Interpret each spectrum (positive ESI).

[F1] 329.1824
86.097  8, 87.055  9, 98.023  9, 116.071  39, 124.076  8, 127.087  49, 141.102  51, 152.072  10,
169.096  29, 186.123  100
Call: Tentatively Asn-Val-Pro, CC(C)C(NC(=O)C(N)CC(N)=O)C(=O)N1CCCC1C(=O)O or a related isomer (C14H24N4O5, [M+H]+). Likely class: Carboxylic acids and derivatives. It comes off at 58 s.
Structure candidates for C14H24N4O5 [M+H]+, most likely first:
41% Asn-Val-Pro, CC(C)C(NC(=O)C(N)CC(N)=O)C(=O)N1CCCC1C(=O)O
59% none of these
Peaks:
m/z 186.123 C8H16N3O2+
m/z 169.096 C8H13N2O2+
m/z 141.102 C7H13N2O+
m/z 127.087 C6H11N2O+
m/z 124.076 C7H10NO+
m/z 116.071 C5H10NO2+
m/z 98.023 C4H4NO2+
m/z 87.055 C3H7N2O+
m/z 86.097 C5H12N+

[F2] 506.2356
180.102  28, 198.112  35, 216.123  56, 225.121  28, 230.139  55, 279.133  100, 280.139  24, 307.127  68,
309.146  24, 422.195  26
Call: C21H36N3O11+; most likely C21H35N3O11 as [M+H]+. No structure assigned. It comes off at 58 s.
Structure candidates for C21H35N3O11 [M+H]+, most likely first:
13% CC(C)C(NCC(=O)C(O)C(O)C(O)CO)C(=O)NC(CCC(=O)O)C(=O)N1CCCC1C(=O)O (in silico)
87% none of these
Peaks:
m/z 309.146 C15H21N2O5+
m/z 279.133 C14H19N2O4+
m/z 230.139 C11H20NO4+
m/z 216.123 C10H18NO4+
m/z 198.112 C10H16NO3+
m/z 180.102 C10H14NO2+

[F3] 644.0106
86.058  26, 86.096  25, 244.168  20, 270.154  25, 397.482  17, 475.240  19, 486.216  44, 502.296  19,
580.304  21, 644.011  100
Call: Low-mass fragments fit 86.096 C5H12N+. Commonly read as 86.096 (leucine or isoleucine immonium), though other structures fit. No formula scored well. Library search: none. It comes off at 58 s.

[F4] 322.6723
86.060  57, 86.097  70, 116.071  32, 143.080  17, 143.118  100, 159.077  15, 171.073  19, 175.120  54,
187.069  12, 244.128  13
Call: Low-mass fragments fit 116.071 C5H10NO2+, 86.097 C5H12N+, 86.060 C4H8NO+. Commonly read as 86.097 (leucine or isoleucine immonium), though other structures fit. No formula scored well. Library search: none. It comes off at 59 s.

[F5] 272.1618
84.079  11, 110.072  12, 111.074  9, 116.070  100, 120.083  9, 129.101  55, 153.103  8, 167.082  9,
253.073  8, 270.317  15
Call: Ion formula probably C12H22N3O4+. A better scan would help confirm this. It comes off at 64 s.
Structure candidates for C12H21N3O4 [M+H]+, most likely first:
18% Gly-Pro-Val, CC(C)C(NC(=O)C1CCCN1C(=O)CN)C(=O)O
82% none of these
Peaks:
m/z 167.082 C8H11N2O2+
m/z 153.103 C8H13N2O+
m/z 129.101 C6H13N2O+
m/z 116.070 C5H10NO2+
m/z 110.072 C5H8N3+

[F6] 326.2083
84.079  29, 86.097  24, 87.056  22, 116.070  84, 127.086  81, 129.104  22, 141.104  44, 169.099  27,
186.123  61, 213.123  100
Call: C16H28N3O4+; most likely C16H27N3O4 as [M+H]+. No structure assigned. A better scan would help confirm this. It comes off at 64 s.
Structure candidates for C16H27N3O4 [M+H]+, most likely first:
29% Ile-Pro-Pro, CCC(C)C(N)C(=O)N1CCCC1C(=O)N1CCCC1C(=O)O
27% Leu-Pro-Pro, CC(C)CC(N)C(=O)N1CCCC1C(=O)N1CCCC1C(=O)O
44% none of these
Peaks:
m/z 213.123 C10H17N2O3+
m/z 186.123 C8H16N3O2+
m/z 127.086 C6H11N2O+
m/z 116.070 C5H10NO2+
m/z 86.097 C5H12N+

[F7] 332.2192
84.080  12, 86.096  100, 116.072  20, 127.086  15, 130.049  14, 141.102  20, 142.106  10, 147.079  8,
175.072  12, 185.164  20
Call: Ion formula probably C15H30N3O5+. A better scan would help confirm this. It comes off at 65 s.
Structure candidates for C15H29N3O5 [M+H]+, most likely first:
15% Marimastat, CNC(=O)C(NC(=O)C(CC(C)C)C(O)C(=O)NO)C(C)(C)C
4% Ile-Ser-Ile, CCC(C)C(N)C(=O)NC(CO)C(=O)NC(C(=O)O)C(C)CC
3% Leu-Val-Thr, CC(C)CC(N)C(=O)NC(C(=O)NC(C(=O)O)C(C)O)C(C)C
78% none of these
Peaks:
m/z 185.164 C10H21N2O+
m/z 141.102 C7H13N2O+
m/z 127.086 C6H11N2O+
m/z 86.096 C5H12N+
m/z 84.080 C5H10N+

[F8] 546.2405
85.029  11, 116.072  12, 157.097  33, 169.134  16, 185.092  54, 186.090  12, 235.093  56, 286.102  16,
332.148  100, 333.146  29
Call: Ion formula probably C22H36N5O11+. It comes off at 65 s.
Peaks:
m/z 333.146 C17H21N2O5+
m/z 286.102 C11H16N3O6+
m/z 235.093 C8H15N2O6+
m/z 186.090 C12H12NO+
m/z 185.092 C8H13N2O3+
m/z 169.134 C9H17N2O+
m/z 157.097 C7H13N2O2+
m/z 116.072 C5H10NO2+
m/z 85.029 C4H5O2+

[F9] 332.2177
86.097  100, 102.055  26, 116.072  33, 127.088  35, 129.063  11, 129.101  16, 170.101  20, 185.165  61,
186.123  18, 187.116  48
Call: Ion formula probably C15H30N3O5+. It comes off at 65 s.
Structure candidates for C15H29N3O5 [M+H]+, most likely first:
21% Marimastat, CNC(=O)C(NC(=O)C(CC(C)C)C(O)C(=O)NO)C(C)(C)C
5% Ile-Ser-Ile, CCC(C)C(N)C(=O)NC(CO)C(=O)NC(C(=O)O)C(C)CC
4% Leu-Val-Thr, CC(C)CC(N)C(=O)NC(C(=O)NC(C(=O)O)C(C)O)C(C)C
70% none of these
Peaks:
m/z 186.123 C8H16N3O2+
m/z 185.165 C10H21N2O+
m/z 129.101 C6H13N2O+
m/z 102.055 C4H8NO2+
m/z 86.097 C5H12N+

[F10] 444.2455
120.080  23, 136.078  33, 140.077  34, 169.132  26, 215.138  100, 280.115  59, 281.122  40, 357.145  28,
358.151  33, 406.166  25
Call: C19H34N5O7+; most likely C19H33N5O7 as [M+H]+. No structure assigned. A better scan would help confirm this. It comes off at 67 s.
Structure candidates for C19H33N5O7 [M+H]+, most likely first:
12% CC(C)C(NC(=O)C1CCCN1C(=O)C(NC(=O)C(N)CCC(N)=O)C(C)O)C(=O)O (in silico)
88% none of these
Peaks:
m/z 280.115 C9H18N3O7+
m/z 215.138 C10H19N2O3+
m/z 120.080 C8H10N+

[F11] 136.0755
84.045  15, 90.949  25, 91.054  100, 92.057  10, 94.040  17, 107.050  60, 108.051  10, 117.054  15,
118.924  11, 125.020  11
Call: The ion is C8H10NO+. A better scan would help confirm this. It comes off at 68 s.
Peaks:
m/z 107.050 C7H7O+
m/z 91.054 C7H7+

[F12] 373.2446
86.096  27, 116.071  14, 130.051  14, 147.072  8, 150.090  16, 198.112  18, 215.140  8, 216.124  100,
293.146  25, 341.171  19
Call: Ion formula probably C17H33N4O5+. Another ion of the same compound would help confirm this. It comes off at 69 s.
Peaks:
m/z 216.124 C10H18NO4+
m/z 215.140 C10H19N2O3+
m/z 198.112 C10H16NO3+
m/z 150.090 C7H10N4+•
m/z 116.071 C5H10NO2+
m/z 86.096 C5H12N+

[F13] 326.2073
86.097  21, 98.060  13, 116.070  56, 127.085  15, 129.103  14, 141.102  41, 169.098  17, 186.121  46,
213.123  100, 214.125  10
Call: Ion formula probably C16H28N3O4+. It comes off at 69 s.
Structure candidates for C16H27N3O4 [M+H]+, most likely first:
36% Ile-Pro-Pro, CCC(C)C(N)C(=O)N1CCCC1C(=O)N1CCCC1C(=O)O
14% Leu-Pro-Pro, CC(C)CC(N)C(=O)N1CCCC1C(=O)N1CCCC1C(=O)O
50% none of these
Peaks:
m/z 213.123 C10H17N2O3+
m/z 169.098 C8H13N2O2+
m/z 141.102 C7H13N2O+
m/z 116.070 C5H10NO2+
m/z 98.060 C5H8NO+
m/z 86.097 C5H12N+

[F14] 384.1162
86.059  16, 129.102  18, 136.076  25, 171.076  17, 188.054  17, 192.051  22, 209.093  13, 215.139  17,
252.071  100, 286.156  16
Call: Tentatively S-N6-succinyladenosine, O=C(O)CC(Nc1ncnc2c1ncn2C1OC(CO)C(O)C1O)C(=O)O (C14H17N5O8, [M+H]+). It comes off at 70 s.
Structure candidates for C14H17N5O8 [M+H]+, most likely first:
55% S-N6-succinyladenosine, O=C(O)CC(Nc1ncnc2c1ncn2C1OC(CO)C(O)C1O)C(=O)O
45% none of these
Peaks:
m/z 209.093 C10H13N2O3+
m/z 188.054 C5H8N4O4+•
m/z 171.076 C7H11N2O3+
m/z 136.076 C8H10NO+
m/z 129.102 C6H13N2O+
m/z 86.059 C4H8NO+

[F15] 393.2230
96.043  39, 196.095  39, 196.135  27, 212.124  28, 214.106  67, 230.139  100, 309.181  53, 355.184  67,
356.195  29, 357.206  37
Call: C17H33N2O8+; most likely C17H32N2O8 as [M+H]+. No structure assigned. It comes off at 70 s.
Peaks:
m/z 356.195 C17H28N2O6+•
m/z 309.181 C16H25N2O4+
m/z 230.139 C11H20NO4+
m/z 214.106 C10H16NO4+
m/z 96.043 C5H6NO+

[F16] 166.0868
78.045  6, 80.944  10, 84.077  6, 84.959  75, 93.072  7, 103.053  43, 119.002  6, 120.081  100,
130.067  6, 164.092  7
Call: [M+H]+ of C9H11NO2, probably Phenylalanine, NC(Cc1ccccc1)C(=O)O. A better scan would help confirm this. It comes off at 74 s.
Structure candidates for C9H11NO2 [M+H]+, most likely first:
86% Phenylalanine, NC(Cc1ccccc1)C(=O)O
14% none of these
Peaks:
m/z 120.081 C8H10N+ phenylalanine immonium
m/z 103.053 C8H7+

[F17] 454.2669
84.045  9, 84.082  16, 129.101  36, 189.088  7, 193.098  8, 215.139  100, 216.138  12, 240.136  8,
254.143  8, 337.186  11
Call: C21H36N5O6+; most likely C21H35N5O6 as [M+H]+. No structure assigned. Likely class: Polypeptides. A better scan would help confirm this. It comes off at 74 s.
Structure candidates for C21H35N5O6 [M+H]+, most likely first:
18% CC(C)C(NC(=O)C1CCCN1C(=O)C(CCCCN)NC(=O)C1CCC(=O)N1)C(=O)O (in silico)
82% none of these
Peaks:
m/z 337.186 C16H25N4O4+
m/z 216.138 C14H18NO+
m/z 215.139 C10H19N2O3+
m/z 193.098 C10H13N2O2+

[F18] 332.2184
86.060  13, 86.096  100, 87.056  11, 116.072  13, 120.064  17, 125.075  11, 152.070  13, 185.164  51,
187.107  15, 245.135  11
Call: Ion formula probably C15H30N3O5+. It comes off at 74 s.
Structure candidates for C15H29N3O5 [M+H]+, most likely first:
30% Marimastat, CNC(=O)C(NC(=O)C(CC(C)C)C(O)C(=O)NO)C(C)(C)C
5% Leu-Val-Thr, CC(C)CC(N)C(=O)NC(C(=O)NC(C(=O)O)C(C)O)C(C)C
65% none of these
Peaks:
m/z 187.107 C8H15N2O3+
m/z 185.164 C10H21N2O+
m/z 152.070 C8H10NO2+
m/z 87.056 C3H7N2O+
m/z 86.096 C5H12N+
m/z 86.060 C4H8NO+

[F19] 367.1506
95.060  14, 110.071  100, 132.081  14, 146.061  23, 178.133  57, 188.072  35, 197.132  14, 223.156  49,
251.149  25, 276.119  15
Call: The ion is C17H23N2O7+. It comes off at 76 s.

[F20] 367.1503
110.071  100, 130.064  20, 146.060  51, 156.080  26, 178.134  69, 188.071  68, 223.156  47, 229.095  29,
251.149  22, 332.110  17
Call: The ion is C17H23N2O7+. It comes off at 77 s.
Peaks:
m/z 229.095 C10H15NO5+•
m/z 223.156 C13H21NO2+•
m/z 188.071 C11H10NO2+
m/z 156.080 C11H10N+
m/z 146.060 C9H8NO+
m/z 130.064 C9H8N+

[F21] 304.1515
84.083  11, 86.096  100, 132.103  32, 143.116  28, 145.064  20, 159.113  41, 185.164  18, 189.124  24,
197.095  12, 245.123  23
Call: Ion formula probably C12H22N3O6+. It comes off at 77 s.
Structure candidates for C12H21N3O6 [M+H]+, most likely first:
6% Gly-Asp-Leu, CC(C)CC(NC(=O)C(CC(=O)O)NC(=O)CN)C(=O)O
6% Asp-Gly-Leu, CC(C)CC(NC(=O)CNC(=O)C(N)CC(=O)O)C(=O)O
4% Asp-Gly-Ile, CCC(C)C(NC(=O)CNC(=O)C(N)CC(=O)O)C(=O)O
84% none of these
Peaks:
m/z 189.124 C8H17N2O3+
m/z 185.164 C10H21N2O+
m/z 159.113 C7H15N2O2+
m/z 145.064 C8H7N3+•
m/z 86.096 C5H12N+

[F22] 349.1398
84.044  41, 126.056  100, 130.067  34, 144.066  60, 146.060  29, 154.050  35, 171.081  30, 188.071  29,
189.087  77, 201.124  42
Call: Ion formula probably C17H21N2O6+. It comes off at 78 s.
Peaks:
m/z 201.124 C9H17N2O3+
m/z 189.087 C7H13N2O4+
m/z 188.071 C11H10NO2+
m/z 154.050 C7H8NO3+
m/z 146.060 C9H8NO+
m/z 144.066 C6H10NO3+
m/z 126.056 C6H8NO2+
m/z 84.044 C4H6NO+

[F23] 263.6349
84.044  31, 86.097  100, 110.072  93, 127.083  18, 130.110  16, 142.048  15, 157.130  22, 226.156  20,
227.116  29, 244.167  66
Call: No formula scored well. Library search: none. It comes off at 79 s.

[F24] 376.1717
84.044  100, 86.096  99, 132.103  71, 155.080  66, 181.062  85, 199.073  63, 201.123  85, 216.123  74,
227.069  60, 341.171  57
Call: Tentatively Glu-Asp-Ile, CCC(C)C(NC(=O)C(CC(=O)O)NC(=O)C(N)CCC(=O)O)C(=O)O or a related isomer (C15H25N3O8, [M+H]+). Likely class: Polypeptides. A better scan would help confirm this. It comes off at 79 s.
Structure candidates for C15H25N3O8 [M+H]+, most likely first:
25% Glu-Asp-Ile, CCC(C)C(NC(=O)C(CC(=O)O)NC(=O)C(N)CCC(=O)O)C(=O)O
4% Glu-Asp-Leu, CC(C)CC(NC(=O)C(CC(=O)O)NC(=O)C(N)CCC(=O)O)C(=O)O
71% none of these
Peaks:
m/z 227.069 C14H11O3+
m/z 216.123 C10H18NO4+
m/z 201.123 C9H17N2O3+
m/z 199.073 C11H9N3O+•
m/z 132.103 C6H14NO2+
m/z 86.096 C5H12N+
m/z 84.044 C4H6NO+

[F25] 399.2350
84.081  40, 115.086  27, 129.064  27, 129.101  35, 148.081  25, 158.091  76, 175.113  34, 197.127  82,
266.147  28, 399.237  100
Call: Tentatively Pyroglutamylisoleucylarginine, CCC(C)C(NC(=O)C1CCC(=O)N1)C(=O)NC(CCCN=C(N)N)C(=O)O or a related isomer (C17H30N6O5, [M+H]+). A better scan would help confirm this. It comes off at 80 s.
Structure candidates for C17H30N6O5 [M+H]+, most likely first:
9% Pyroglutamylisoleucylarginine, CCC(C)C(NC(=O)C1CCC(=O)N1)C(=O)NC(CCCN=C(N)N)C(=O)O
7% CC(C)CC(NC(=O)C1CCC(=O)N1)C(=O)NC(CCCN=C(N)N)C(=O)O
84% none of these
Peaks:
m/z 399.237 C17H31N6O5+ precursor
m/z 266.147 C8H20N5O5+
m/z 158.091 C6H12N3O2+
m/z 129.101 C6H13N2O+
m/z 115.086 C5H11N2O+
m/z 84.081 C5H10N+

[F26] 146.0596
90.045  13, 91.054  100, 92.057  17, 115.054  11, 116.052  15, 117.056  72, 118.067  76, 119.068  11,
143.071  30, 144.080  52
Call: The ion is C9H8NO+. May be an in-source fragment. It comes off at 82 s.

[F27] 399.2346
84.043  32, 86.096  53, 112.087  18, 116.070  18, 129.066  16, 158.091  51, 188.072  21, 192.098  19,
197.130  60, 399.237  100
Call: Ion formula probably C17H31N6O5+. It comes off at 85 s.
Peaks:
m/z 399.237 C17H31N6O5+ precursor
m/z 192.098 C6H14N3O4+
m/z 129.066 C5H9N2O2+
m/z 116.070 C5H10NO2+
m/z 112.087 C5H10N3+
m/z 86.096 C5H12N+
m/z 84.043 C4H6NO+

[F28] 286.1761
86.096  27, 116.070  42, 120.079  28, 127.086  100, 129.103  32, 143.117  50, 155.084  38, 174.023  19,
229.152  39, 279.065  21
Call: Ion formula probably C13H24N3O4+. It comes off at 89 s.

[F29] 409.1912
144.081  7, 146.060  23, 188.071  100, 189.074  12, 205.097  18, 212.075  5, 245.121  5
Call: Low-mass fragments fit 144.081 C10H10N+. No formula scored well. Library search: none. It comes off at 89 s.

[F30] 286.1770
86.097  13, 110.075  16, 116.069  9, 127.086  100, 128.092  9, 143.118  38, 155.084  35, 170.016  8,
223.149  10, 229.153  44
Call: C13H24N3O4+; most likely C13H23N3O4 as [M+H]+. No structure assigned. A better scan would help confirm this. It comes off at 90 s.
Structure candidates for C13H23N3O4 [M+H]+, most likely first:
12% CC(C)CC(N)C(=O)NCC(=O)N1CCCC1C(=O)O
8% Gly-Leu-Pro, CC(C)CC(NC(=O)CN)C(=O)N1CCCC1C(=O)O
8% Gly-Ile-Pro, CCC(C)C(NC(=O)CN)C(=O)N1CCCC1C(=O)O
6% Ala-Val-Pro, CC(N)C(=O)NC(C(=O)N1CCCC1C(=O)O)C(C)C
6% Ile-Gly-Pro, CCC(C)C(N)C(=O)NCC(=O)N1CCCC1C(=O)O
60% none of these
Peaks:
m/z 229.153 C11H21N2O3+
m/z 143.118 C7H15N2O+
m/z 127.086 C6H11N2O+
m/z 86.097 C5H12N+

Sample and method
Organism or sample type: Prevotella bivia
Mass spectrometer: maXis
Strain: Prevotella bivia DNF00650
Material: bacterial culture
Extract: methanol
Medium: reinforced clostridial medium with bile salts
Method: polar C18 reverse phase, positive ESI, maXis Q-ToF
Time: 72 h anaerobic incubation
Project: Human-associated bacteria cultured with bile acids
